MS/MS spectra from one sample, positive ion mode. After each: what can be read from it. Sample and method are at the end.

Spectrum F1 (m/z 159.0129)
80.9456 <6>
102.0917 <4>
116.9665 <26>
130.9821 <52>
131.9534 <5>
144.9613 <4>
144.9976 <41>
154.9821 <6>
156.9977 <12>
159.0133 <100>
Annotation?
Likely inorganic or metal-containing ion. Confidence 0.80.

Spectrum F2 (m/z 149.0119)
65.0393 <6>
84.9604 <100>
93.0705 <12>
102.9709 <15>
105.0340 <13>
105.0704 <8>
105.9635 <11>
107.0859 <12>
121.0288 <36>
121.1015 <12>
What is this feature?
Mass differences fit C2H6O to 102.9709. No formula scored well. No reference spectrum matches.

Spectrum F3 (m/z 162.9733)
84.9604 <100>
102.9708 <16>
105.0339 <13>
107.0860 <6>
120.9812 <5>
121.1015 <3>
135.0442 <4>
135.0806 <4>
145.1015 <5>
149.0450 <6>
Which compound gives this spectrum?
Likely inorganic or metal-containing ion. Confidence 0.80.

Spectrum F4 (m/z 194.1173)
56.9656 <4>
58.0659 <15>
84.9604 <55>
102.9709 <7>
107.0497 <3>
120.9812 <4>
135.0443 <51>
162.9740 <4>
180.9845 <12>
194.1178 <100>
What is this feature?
The ion is C11H16NO2+.

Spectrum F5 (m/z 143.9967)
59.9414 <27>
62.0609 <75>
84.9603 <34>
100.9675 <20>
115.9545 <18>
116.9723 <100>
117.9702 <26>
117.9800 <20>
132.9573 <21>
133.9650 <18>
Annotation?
Likely inorganic or metal-containing ion. Confidence 0.80.

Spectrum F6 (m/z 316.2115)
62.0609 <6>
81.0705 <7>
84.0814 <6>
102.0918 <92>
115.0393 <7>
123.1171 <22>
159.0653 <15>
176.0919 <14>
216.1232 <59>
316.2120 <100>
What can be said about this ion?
[M+H]+ of C16H29NO5; best candidate, uncertain: COC(=O)CCC(=O)OCCN1C(C)(C)CC(O)CC1(C)C. Confidence 0.62.
Candidates for C16H29NO5 [M+H]+, with the chance of each: COC(=O)CCC(=O)OCCN1C(C)(C)CC(O)CC1(C)C: 0.62; C=C(CC(=O)OC)OOCCN1C(C)(C)CC(O)CC1(C)C: 0.07; COC(=O)CCC(=O)OCCN1C(C)(C)CCC(O)C1(C)C: 0.05; something else: 0.26
Peak formulas, by exact mass: 316.2120 C16H30NO5+ precursor; 216.1232 C10H18NO4+; 176.0919 C7H14NO4+; 159.0653 C7H11O4+; 123.1171 C9H15+; 115.0393 C5H7O3+; 102.0918 C5H12NO+; 84.0814 C5H10N+; 81.0705 C6H9+; 62.0609 C2H8NO+

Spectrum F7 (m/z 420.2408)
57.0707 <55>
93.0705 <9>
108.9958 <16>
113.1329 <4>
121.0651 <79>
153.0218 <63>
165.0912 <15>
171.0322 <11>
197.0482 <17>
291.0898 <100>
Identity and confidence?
Likely entsufon, CC(C)(C)CC(C)(C)c1ccc(OCCOCCOCCS(=O)(=O)O)cc1 (C20H34O6S, [M+NH4]+). Confidence 0.80.
Candidates for C20H34O6S [M+NH4]+, with the chance of each: entsufon, CC(C)(C)CC(C)(C)c1ccc(OCCOCCOCCS(=O)(=O)O)cc1: 0.80; something else: 0.20
Peak formulas, by exact mass: 291.0898 C12H19O6S+; 197.0482 C6H13O5S+; 171.0322 C4H11O5S+; 165.0912 C10H13O2+; 153.0218 C4H9O4S+; 121.0651 C8H9O+; 108.9958 C2H5O3S+; 93.0705 C7H9+; 57.0707 C4H9+

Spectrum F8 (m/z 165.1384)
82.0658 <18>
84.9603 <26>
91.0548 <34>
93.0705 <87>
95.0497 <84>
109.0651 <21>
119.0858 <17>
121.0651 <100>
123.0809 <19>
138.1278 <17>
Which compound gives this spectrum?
Tentative composition C10H17N2+. This spectrum alone may not be enough to confirm it.

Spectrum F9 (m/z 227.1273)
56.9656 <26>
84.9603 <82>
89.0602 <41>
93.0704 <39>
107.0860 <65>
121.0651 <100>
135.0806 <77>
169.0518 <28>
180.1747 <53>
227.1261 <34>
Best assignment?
Tentative composition C12H19O4+. Confidence 0.85.
Peak formulas, by exact mass: 227.1261 C12H19O4+ precursor; 135.0806 C9H11O+ (loss of C3H8O3); 121.0651 C8H9O+; 107.0860 C8H11+; 93.0704 C7H9+; 89.0602 C4H9O2+

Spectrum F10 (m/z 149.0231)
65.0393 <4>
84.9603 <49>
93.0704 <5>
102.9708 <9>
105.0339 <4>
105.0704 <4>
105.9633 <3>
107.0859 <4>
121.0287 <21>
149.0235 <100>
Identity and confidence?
The ion is C8H5O3+. May be an in-source fragment.

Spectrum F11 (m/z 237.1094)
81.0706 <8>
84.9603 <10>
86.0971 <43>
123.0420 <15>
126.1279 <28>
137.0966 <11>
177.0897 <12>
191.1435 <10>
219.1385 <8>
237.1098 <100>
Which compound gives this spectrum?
Mass differences fit C2H4O2 to 177.0897. Fragments with one fitting formula: 137.0966 C9H13O+, 81.0706 C6H9+. No formula scored well. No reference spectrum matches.

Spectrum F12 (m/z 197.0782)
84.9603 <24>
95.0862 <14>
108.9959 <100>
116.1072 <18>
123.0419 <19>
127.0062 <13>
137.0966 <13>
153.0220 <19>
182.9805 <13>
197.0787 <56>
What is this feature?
Tentative composition C8H14NaO4+. This spectrum alone may not be enough to confirm it. Some main peaks are unassigned, so the spectrum may be mixed.

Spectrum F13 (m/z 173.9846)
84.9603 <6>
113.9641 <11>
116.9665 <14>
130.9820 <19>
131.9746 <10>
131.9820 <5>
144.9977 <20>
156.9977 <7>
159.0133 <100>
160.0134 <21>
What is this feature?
Likely inorganic or metal-containing ion. Confidence 0.80.

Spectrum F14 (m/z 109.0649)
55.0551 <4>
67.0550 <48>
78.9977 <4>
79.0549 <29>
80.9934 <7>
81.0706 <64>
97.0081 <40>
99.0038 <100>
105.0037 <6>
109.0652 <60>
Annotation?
The ion is C7H9O+. Confidence 1.00.
Peak formulas, by exact mass: 109.0652 C7H9O+ precursor; 81.0706 C6H9+ (loss of CO); 79.0549 C6H7+ (loss of CH2O); 67.0550 C5H7+ (loss of C2H2O); 55.0551 C4H7+ (loss of C3H2O)

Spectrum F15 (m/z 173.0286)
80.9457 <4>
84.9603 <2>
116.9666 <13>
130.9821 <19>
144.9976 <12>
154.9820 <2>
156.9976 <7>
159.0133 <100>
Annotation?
Reads as magnesium adduct ion (MgC4H6N4ONa+). Confidence 0.83.

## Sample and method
Mass spectrometer: Q Exactive
Preparation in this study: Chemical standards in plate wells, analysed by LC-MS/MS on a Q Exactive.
Method: Q Exactive, re-run after instrument repair
Material: chemical standards (plate 2)
Run type: standard
Data set: MSMS-Chooser - GNPS00002 CORRECT
